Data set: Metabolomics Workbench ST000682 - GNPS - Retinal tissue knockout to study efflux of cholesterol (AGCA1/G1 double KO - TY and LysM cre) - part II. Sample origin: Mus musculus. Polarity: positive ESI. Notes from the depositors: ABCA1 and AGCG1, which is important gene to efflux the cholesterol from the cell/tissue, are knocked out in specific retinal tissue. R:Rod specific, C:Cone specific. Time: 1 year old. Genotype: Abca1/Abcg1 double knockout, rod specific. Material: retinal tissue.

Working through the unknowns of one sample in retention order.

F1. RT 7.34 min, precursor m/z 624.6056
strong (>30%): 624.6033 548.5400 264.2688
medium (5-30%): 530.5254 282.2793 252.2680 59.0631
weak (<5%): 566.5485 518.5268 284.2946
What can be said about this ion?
Likely inorganic or metal-containing ion. A better scan would help confirm this. (p = 0.78)

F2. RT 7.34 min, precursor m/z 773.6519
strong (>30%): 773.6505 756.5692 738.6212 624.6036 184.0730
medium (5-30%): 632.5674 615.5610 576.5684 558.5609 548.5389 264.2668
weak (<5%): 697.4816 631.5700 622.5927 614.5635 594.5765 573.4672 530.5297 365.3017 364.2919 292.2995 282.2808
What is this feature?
Tentative composition C44H90N2O6P+.

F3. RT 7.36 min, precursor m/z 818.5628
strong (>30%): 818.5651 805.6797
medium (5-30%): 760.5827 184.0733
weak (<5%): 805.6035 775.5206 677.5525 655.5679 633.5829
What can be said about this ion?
Tentative composition C45H82NNaO8P+. Much of the strong signal is not assigned to this ion.

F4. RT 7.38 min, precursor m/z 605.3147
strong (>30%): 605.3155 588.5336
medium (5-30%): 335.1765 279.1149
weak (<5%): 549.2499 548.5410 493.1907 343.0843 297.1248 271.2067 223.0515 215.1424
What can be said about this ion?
Ion formula C33H51O6P2+; adduct and structure open.

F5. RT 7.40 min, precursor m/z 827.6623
strong (>30%): 827.6512 [precursor] 820.5842 679.5654
medium (5-30%): 768.5854 [C42H84NNaO7P+ (loss of C3H9N)] 762.5995 644.5924
weak (<5%): 784.5321 771.5092 768.5042 686.5538 658.5399 413.2669 283.2615 197.0809 184.0726
Best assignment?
Tentative composition C45H93N2NaO7P+. Another ion of the same compound would help confirm this. (p = 0.74)

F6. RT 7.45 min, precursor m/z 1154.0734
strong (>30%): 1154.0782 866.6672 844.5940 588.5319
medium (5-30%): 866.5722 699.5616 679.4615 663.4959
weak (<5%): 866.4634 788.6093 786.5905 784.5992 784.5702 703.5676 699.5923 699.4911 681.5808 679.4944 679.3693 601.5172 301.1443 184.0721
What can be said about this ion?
Tentative composition C72H142N2NaO6+. Another ion of the same compound would help confirm this. Much of the strong signal is not assigned to this ion.

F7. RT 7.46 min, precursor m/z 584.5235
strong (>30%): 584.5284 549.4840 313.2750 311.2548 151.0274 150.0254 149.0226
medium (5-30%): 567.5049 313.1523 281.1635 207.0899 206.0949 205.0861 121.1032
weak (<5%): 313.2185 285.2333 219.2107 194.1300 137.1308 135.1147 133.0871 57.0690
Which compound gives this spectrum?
Ion formula C35H70NO5+; adduct and structure open. A better scan would help confirm this.

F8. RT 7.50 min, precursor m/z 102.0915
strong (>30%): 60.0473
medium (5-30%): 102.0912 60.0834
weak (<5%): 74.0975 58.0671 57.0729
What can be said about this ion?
Tentative composition C5H12NO+. Much of the strong signal is not assigned to this ion.

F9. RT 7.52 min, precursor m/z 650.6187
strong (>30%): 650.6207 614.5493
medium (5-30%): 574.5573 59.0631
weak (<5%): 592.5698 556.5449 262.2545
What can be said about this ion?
Likely inorganic or metal-containing ion. (p = 0.80)

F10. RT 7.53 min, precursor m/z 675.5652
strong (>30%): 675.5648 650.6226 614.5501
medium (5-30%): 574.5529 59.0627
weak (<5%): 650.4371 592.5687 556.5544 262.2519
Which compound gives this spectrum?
Likely inorganic or metal-containing ion. (p = 0.80)

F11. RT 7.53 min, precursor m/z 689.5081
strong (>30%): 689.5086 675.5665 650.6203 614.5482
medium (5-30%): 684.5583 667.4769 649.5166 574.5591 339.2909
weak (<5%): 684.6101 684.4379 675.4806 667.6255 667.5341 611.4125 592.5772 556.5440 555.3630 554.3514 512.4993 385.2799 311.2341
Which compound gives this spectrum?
Ion formula C43H70NaO5+; adduct and structure open. Another ion of the same compound would help confirm this. Much of the strong signal is not assigned to this ion.

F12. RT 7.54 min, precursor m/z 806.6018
strong (>30%): 806.5906 704.5618 392.2927 313.2749 [C19H37O3+]
medium (5-30%): 750.5438 [C43H77NO7P+ (loss of C4H8)] 748.6242 665.5865 [C45H77O3+] 609.5232 563.5366 [C37H71O3+] 307.2996 [C21H39O+] 294.3170 [C20H40N+] 184.0729 [C5H15NO4P+]
weak (<5%): 686.5483 650.6226 614.5422 466.3268 436.2815 417.3376 341.3053 257.2502 239.2346 143.1547
Which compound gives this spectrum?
Tentative composition C47H85NO7P+. A better scan would help confirm this. (p = 0.52)

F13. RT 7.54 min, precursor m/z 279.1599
strong (>30%): 149.0232 [C8H5O3+]
medium (5-30%): 279.1588 [precursor] 205.0859 [C12H13O3+ (loss of C4H10O)] 121.0290 [C7H5O2+]
weak (<5%): 65.0407 57.0729
What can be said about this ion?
Tentatively Dibutyl phthalate, CCCCOC(=O)c1ccccc1C(=O)OCCCC or a related isomer (C16H22O4, [M+H]+). (p = 0.52).
Ranked candidates for C16H22O4 [M+H]+: Octyl hydrogen phthalate, CCCCCCCCOC(=O)c1ccccc1C(=O)O (30%); Dibutyl phthalate, CCCCOC(=O)c1ccccc1C(=O)OCCCC (18%); Diisobutyl phthalate, CC(C)COC(=O)c1ccccc1C(=O)OCC(C)C (7%); MEHP, CCCCC(CC)COC(=O)c1ccccc1C(=O)O (3%); something else (42%)

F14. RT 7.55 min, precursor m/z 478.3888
strong (>30%): 149.0228 [C8H5O3+]
medium (5-30%): 391.2800 279.1581 [C16H23O4+] 167.0343 [C8H7O4+] 88.1127 [C5H14N+]
weak (<5%): 478.3937 [precursor] 121.0298
Annotation?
Tentative composition C29H52NO4+. (p = 0.83)

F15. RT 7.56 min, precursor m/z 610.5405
strong (>30%): 610.5388 [precursor] 575.5020 [C37H67O4+ (loss of H2O + NH3)] 574.5506 550.6287 337.2729 [C21H37O3+] 313.2743 [C19H37O3+]
medium (5-30%): 593.5200 391.2849 279.1589 [C16H23O4+] 262.2534 [C18H32N+]
weak (<5%): 556.5422 478.3856 355.0706 339.2894 [C21H39O3+] 311.2587 280.2638 263.2363 [C18H31O+] 250.2538 245.2260 205.0837 149.0234 59.0631
What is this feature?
Ion formula C37H72NO5+; adduct and structure open. Class: Glycerolipids. (p = 0.98)

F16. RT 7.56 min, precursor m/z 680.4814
strong (>30%): 663.4531 [C42H64O4P+ (loss of NH3)] 607.3906 [C38H56O4P+ (loss of C4H11N)] 551.3284 [C34H48O4P+]
medium (5-30%): 680.4808 [precursor] 495.2655 [C30H40O4P+] 439.2039 [C26H32O4P+]
weak (<5%): 661.3409 660.5577 643.5350 383.1404 339.2913
What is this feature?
Tentatively Tris(2,4-di-tert-butylphenyl)phosphate, CC(C)(C)c1ccc(OP(=O)(Oc2ccc(C(C)(C)C)cc2C(C)(C)C)Oc2ccc(C(C)(C)C)cc2C(C)(C)C)c(C(C)(C)C)c1 (C42H63O4P, [M+NH4]+). Class: Organic phosphoric acids and derivatives. (p = 0.53).
Ranked candidates for C42H63O4P [M+NH4]+: Tris(2,4-di-tert-butylphenyl)phosphate, CC(C)(C)c1ccc(OP(=O)(Oc2ccc(C(C)(C)C)cc2C(C)(C)C)Oc2ccc(C(C)(C)C)cc2C(C)(C)C)c(C(C)(C)C)c1 (53%); tris(3,5-ditert-butylphenyl) phosphate, CC(C)(C)c1cc(OP(=O)(Oc2cc(C(C)(C)C)cc(C(C)(C)C)c2)Oc2cc(C(C)(C)C)cc(C(C)(C)C)c2)cc(C(C)(C)C)c1 (4%); something else (43%)

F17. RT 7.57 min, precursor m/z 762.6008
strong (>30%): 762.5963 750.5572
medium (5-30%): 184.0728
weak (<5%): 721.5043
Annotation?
Tentative composition C42H85NO8P+.

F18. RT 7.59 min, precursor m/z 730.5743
strong (>30%): 730.5746 [precursor] 339.2896 [C21H39O3+]
medium (5-30%): 706.5732 663.4540 589.5558 [C39H73O3+] 565.5572 392.2935
weak (<5%): 712.5627 607.3923 551.3288 495.2675 466.3275 462.2979 [C23H45NO6P+] 439.2043 367.3217 [C23H43O3+] 364.2613 313.2723 307.3003 [C21H39O+] 294.3160 265.2537
What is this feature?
Tentatively the lipid PE O-36:2 (C41H80NO7P, [M+H]+). (p = 0.52)

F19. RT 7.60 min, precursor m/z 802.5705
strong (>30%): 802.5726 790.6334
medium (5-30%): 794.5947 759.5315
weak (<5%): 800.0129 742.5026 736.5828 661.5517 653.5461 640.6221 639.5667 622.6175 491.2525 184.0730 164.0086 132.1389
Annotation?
Ion formula C45H82NNaO7P+; adduct and structure open. Another ion of the same compound would help confirm this.

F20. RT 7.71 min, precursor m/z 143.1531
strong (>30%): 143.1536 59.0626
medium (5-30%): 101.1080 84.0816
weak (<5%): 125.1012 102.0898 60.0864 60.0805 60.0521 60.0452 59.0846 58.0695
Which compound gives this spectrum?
C8H19N2+; most likely C8H18N2 as [M+H]+. No structure assigned.

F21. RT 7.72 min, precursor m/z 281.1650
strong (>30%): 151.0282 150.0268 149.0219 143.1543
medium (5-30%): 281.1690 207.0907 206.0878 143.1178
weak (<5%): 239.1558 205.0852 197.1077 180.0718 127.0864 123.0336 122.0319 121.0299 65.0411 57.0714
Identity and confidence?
Tentative composition C16H23O4+. The selected precursor is its M+2 isotope peak.

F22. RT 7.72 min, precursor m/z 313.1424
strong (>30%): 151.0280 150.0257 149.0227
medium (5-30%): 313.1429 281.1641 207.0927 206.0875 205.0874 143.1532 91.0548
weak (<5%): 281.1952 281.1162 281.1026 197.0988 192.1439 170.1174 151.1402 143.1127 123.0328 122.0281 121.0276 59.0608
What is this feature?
Ion formula C19H21O4+; adduct and structure open. Much of the strong signal is not assigned to this ion.
